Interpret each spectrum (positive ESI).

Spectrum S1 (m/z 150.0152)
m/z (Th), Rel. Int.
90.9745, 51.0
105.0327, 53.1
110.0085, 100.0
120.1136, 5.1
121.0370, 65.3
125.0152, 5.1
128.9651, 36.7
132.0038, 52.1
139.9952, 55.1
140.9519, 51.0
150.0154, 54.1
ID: Neutral losses: H2O to 132.0038. Retention 2.2 min.

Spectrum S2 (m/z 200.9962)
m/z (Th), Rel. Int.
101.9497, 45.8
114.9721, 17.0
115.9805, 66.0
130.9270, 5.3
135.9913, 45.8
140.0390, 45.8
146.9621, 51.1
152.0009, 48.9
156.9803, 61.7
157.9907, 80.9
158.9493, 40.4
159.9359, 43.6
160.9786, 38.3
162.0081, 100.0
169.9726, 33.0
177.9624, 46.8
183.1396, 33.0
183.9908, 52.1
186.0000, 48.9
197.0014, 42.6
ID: Neutral losses: C3H6 to 158.9493, HNCO to 157.9907. Retention 2.4 min.

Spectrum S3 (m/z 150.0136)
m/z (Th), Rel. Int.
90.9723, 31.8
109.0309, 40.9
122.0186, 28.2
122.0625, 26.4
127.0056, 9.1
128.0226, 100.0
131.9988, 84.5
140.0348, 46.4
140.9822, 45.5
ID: Neutral losses: CO to 122.0186. Retention 2.6 min.

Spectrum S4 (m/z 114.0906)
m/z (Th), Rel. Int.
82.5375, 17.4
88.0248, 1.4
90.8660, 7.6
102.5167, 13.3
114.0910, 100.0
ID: Tentative composition C6H12NO+. This scan alone may not settle the call. Retention 3.5 min.

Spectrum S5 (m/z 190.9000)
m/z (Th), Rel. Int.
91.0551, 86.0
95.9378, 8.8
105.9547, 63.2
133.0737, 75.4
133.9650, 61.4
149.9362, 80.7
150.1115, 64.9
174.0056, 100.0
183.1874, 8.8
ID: No confident match or formula. Retention 9.3 min.

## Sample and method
Mass spectrometer: maXis
Sample: run type: blank; method: C18 reversed-phase, positive mode, maXis
Project: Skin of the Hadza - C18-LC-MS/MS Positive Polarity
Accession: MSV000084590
